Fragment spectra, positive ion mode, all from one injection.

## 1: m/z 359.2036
67.934|37
81.071|42 = C6H9+
93.070|42 = C7H9+
95.086|65 = C7H11+
107.085|33
119.085|54 = C9H11+
167.805|37
168.902|34
169.101|36
173.094|37
177.088|1000 = C7H9N6+ (C7H18O5 lost)
207.099|198
267.136|36
295.132|56
313.143|65
313.179|59
341.138|61
359.203|619 = C14H27N6O5+ (precursor)
Call: [M+H-H2O]+ of C14H28N6O6; a weak lead is COCN(CO)c1nc(N(COC)COC)nc(N(COC)COC)n1 or something close to it. Elutes at 374 s.
Possible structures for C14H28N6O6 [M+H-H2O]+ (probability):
  13% COCN(CO)c1nc(N(COC)COC)nc(N(COC)COC)n1
  87% not listed

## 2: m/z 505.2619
74.097|27
137.024|19
149.096|21 = C10H13O+
217.136|130
303.314|34
303.348|22
331.169|27
371.202|28
389.255|148 = C20H37O7+ (C2H5NaO4 lost)
435.956|21
447.256|495 = C20H40NaO9+ (C2H2O2 lost)
505.262|1000 = C22H42NaO11+ (precursor)
Call: C22H42NaO11+; most likely C22H42O11 as [M+Na]+. No structure assigned. This scan alone may not settle the call. Elutes at 382 s.
Possible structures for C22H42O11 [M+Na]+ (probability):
  38% C=CCOCCOCCOCCOCCOCCOCCOCCOCCOCCC(=O)O
  15% CCCCCC(=O)OCCOCCOCCOCCOCCOCCOCCOCC(=O)O
  7% O=C(O)CCOCCOCCOCCOCCOCCOCCOCCOC1CCCCO1
  40% not listed

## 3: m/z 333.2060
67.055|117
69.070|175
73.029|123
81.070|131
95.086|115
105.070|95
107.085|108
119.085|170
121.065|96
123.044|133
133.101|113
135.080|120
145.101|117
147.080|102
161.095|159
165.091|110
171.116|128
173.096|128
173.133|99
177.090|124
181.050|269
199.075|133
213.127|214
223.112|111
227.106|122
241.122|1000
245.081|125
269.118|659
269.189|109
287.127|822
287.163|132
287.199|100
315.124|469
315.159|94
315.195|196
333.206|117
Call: C20H29O4+; most likely C20H28O4 as [M+H]+. No structure assigned. Elutes at 388 s.

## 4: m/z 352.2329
57.009|47
74.097|141
89.060|82 = C4H9O2+
91.868|50
103.039|1000 = C4H7O3+
121.050|133 = C4H9O4+
143.107|76 = C8H15O2+
180.081|82
207.092|265
209.117|71
218.195|111
218.221|162
235.098|166
271.127|49
Call: Tentative composition C16H34NO7+. Elutes at 390 s.
Possible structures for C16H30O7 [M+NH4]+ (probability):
  39% CC(C)(C)OC(=O)COCCOCCOCC(=O)OC(C)(C)C
  61% not listed

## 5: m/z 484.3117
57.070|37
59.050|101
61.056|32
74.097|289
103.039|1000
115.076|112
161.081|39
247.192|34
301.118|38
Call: Tentative formulas, best first: C22H46NO10+, score 0.82. Assuming C22H46NO10+: peaks explained: 115.076 C6H11O2+, 103.039 C4H7O3+, 59.050 C3H7O+. Elutes at 375 s.

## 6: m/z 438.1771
57.070|49 = C4H9+
74.097|629 = C4H12N+
153.070|106 = C12H9+
178.077|126 = C14H10+•
180.080|343
190.065|431 = C14H8N+
192.068|43
206.084|229 = C14H10N2+•
207.092|1000 = C14H11N2+
235.098|618 = C14H11N4+
303.319|46
Call: Tentative composition C22H24N5O5+. Elutes at 371 s.

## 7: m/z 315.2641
57.071|21
69.071|33
79.055|26
81.070|36
95.086|42 = C7H11+
107.086|31
119.085|23
131.085|27
143.085|21
145.101|28
155.143|103 = C10H19O+ (C7H16N2O2 lost)
157.100|24
159.118|29
183.116|24
185.096|22
187.111|29
197.132|25
199.111|40
199.148|25
212.201|1000 = C13H26NO+ (C4H9NO2 lost)
213.127|39
222.167|25
222.187|25
223.147|33
227.107|32
227.144|25
241.158|37
251.144|23
253.121|21
255.139|28
269.119|26
269.153|51
269.189|27
297.112|27
297.148|33
297.182|34
Call: Tentatively 2-[3-(decanoylamino)propyl-dimethylazaniumyl]acetate, CCCCCCCCCC(=O)NCCC[N+](C)(C)CC(=O)[O-] (C17H34N2O3, [M+H]+). Elutes at 379 s.
Possible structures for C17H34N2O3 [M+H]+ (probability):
  68% 2-[3-(decanoylamino)propyl-dimethylazaniumyl]acetate, CCCCCCCCCC(=O)NCCC[N+](C)(C)CC(=O)[O-]
  32% not listed

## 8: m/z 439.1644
59.050|1000 = C3H7O+
74.097|87 = C4H12N+
85.065|21
103.076|103 = C5H11O2+
117.055|105
117.091|27
131.070|365
169.053|60 = C8H10ClN2+
171.119|23
178.077|36
180.081|68 = C13H10N+
190.065|46 = C14H8N+
192.081|80 = C14H10N+
206.084|51
207.092|439 = C14H11N2+
217.864|66
217.890|67
235.098|92 = C14H11N4+
303.321|32
322.135|37
339.160|60 = C22H19N4+ (H5ClN2O2 lost)
360.127|30
375.137|37
Call: C22H24ClN6O2+; most likely C22H23ClN6O2 as [M+H]+. No structure assigned. Elutes at 383 s.
Possible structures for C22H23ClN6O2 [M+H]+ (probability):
  7% CCCC(O)c1nc(Cl)c(CO)n1Cc1ccc(-c2ccccc2-c2nn[nH]n2)cc1
  3% CCC(O)Cc1nc(Cl)c(CO)n1Cc1ccc(-c2ccccc2-c2nn[nH]n2)cc1
  90% not listed

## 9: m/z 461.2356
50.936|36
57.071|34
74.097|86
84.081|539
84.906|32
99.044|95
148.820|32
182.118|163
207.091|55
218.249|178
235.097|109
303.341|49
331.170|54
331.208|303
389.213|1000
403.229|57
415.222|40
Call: Fragments with one fitting formula: 99.044 C5H7O2+, 84.081 C5H10N+, 74.097 C4H12N+. Commonly read as 84.081 (lysine or pipecolate immonium), though other structures fit. Elutes at 372 s.

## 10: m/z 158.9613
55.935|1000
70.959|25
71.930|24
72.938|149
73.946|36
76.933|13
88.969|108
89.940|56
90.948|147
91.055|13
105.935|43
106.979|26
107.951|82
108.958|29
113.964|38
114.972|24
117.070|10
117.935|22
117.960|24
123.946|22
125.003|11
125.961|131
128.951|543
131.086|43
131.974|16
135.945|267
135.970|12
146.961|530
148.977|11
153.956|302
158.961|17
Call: Reads as inorganic or metal-containing ion. Elutes at 385 s.

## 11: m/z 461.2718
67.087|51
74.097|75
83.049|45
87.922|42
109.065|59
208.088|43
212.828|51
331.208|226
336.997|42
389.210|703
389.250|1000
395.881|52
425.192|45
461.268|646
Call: Fragments with one fitting formula: 109.065 C7H9O+, 74.097 C4H12N+. Elutes at 383 s.

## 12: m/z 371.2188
59.061|47 = C2H7N2+
60.069|40
61.077|412 = C2H9N2+
73.047|16
74.097|21
87.056|95 = C3H7N2O+
91.058|17
106.065|1000 = C7H8N+
108.913|12
132.044|31
192.113|188 = C10H14N3O+ (C9H13N3O lost)
197.108|18
198.114|18
199.092|16
199.123|729 = C13H15N2+ (C6H12N4O2 lost)
224.097|16
225.103|123 = C14H13N2O+ (C5H14N4O lost)
241.122|70
283.164|14
285.171|554 = C16H21N4O+ (C3H6N2O lost)
311.151|108 = C17H19N4O2+ (C2H8N2 lost)
Call: Tentatively CN(C)NC(=O)Nc1ccc(Cc2ccc(NC(=O)NN(C)C)cc2)cc1 (C19H26N6O2, [M+H]+). Elutes at 382 s.
Possible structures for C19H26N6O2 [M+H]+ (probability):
  54% CN(C)NC(=O)Nc1ccc(Cc2ccc(NC(=O)NN(C)C)cc2)cc1
  5% CN(C)NC(=O)Nc1ccccc1Cc1ccccc1NC(=O)NN(C)C
  41% not listed

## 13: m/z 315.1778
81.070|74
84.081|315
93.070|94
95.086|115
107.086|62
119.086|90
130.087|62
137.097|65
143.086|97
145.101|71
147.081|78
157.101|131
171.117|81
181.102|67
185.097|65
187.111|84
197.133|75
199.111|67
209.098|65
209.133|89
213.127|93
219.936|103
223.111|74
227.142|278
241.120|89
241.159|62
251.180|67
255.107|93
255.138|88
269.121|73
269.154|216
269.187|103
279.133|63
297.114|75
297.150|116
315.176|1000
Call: Fragments with one fitting formula: 157.101 C12H13+, 145.101 C11H13+, 143.086 C11H11+, 137.097 C9H13O+, 130.087 C6H12NO2+, 119.086 C9H11+, 107.086 C8H11+, 95.086 C7H11+, 93.070 C7H9+, 81.070 C6H9+. Elutes at 388 s.

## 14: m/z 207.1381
69.034|1000 = C4H5O+ (C9H14O lost)
81.070|51 = C6H9+ (C7H10O2 lost)
82.051|40
83.049|64 = C5H7O+ (C8H12O lost)
85.029|79 = C4H5O2+ (C9H14 lost)
95.049|75 = C6H7O+ (C7H12O lost)
95.086|73 = C7H11+ (C6H8O2 lost)
107.086|57 = C8H11+ (C5H8O2 lost)
109.065|47 = C7H9O+ (C6H10O lost)
115.964|89
119.086|116 = C9H11+ (C4H8O2 lost)
122.861|47
123.081|69 = C8H11O+ (C5H8O lost)
123.117|91 = C9H15+ (C4H4O2 lost)
133.101|117 = C10H13+ (C3H6O2 lost)
133.974|65
139.111|99 = C9H15O+ (C4H4O lost)
147.080|61 = C10H11O+ (C3H8O lost)
147.116|144 = C11H15+ (C2H4O2 lost)
151.075|131 = C9H11O2+ (C4H8 lost)
161.096|98 = C11H13O+ (C2H6O lost)
161.132|129 = C12H17+ (CH2O2 lost)
165.091|46 = C10H13O2+ (C3H6 lost)
165.127|70 = C11H17O+ (C2H2O lost)
189.091|48
189.127|67 = C13H17O+ (H2O lost)
192.092|54
207.136|213 = C13H19O2+ (precursor)
Call: C13H19O2+; most likely C13H18O2 as [M+H]+. No structure assigned. Elutes at 388 s.
Possible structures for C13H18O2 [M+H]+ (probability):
  26% alpha-3-Oxo-damascone, CC=CC(=O)C1C(C)=CC(=O)CC1(C)C
  4% CC=CC(=O)C1C(C)(C)CC=C2OC21C
  3% CC=CC(=O)C12OC(C=C1C)CC2(C)C
  67% not listed

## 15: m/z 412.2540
57.070|88 = C4H9+
59.050|1000 = C3H7O+
74.097|511
86.017|48
87.045|296 = C4H7O2+
87.988|54
89.060|184 = C4H9O2+
101.059|85 = C5H9O2+
117.055|966 = C5H9O3+
133.085|80 = C6H13O3+
167.990|50
183.138|68 = C11H19O2+
201.092|53 = C13H13O2+
359.789|54
Call: Tentative composition C18H38NO9+. Elutes at 390 s.

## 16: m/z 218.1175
55.076|29
76.077|28
174.055|127 = C10H8NO2+ (C3H8 lost)
190.123|47 = C12H16NO+ (CO lost)
203.094|90 = C12H13NO2+•
218.118|1000 = C13H16NO2+ (precursor)
Call: C13H16NO2+; most likely C13H15NO2 as [M+H]+. No structure assigned. Elutes at 376 s.
Possible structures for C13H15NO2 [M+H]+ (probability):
  28% 6-methoxy-2-propylquinolin-3-ol, CCCc1nc2ccc(OC)cc2cc1O
  7% 7-(diethylamino)-1-benzopyran-2-one, CCN(CC)c1ccc2ccc(=O)oc2c1
  65% not listed

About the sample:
Source given for the study: environmental samples
MS platform: Q Exactive HF
Preparation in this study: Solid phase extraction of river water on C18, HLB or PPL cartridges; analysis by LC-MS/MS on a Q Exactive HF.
Extract: PPL solid phase extraction
Material: river water dissolved organic matter
Title: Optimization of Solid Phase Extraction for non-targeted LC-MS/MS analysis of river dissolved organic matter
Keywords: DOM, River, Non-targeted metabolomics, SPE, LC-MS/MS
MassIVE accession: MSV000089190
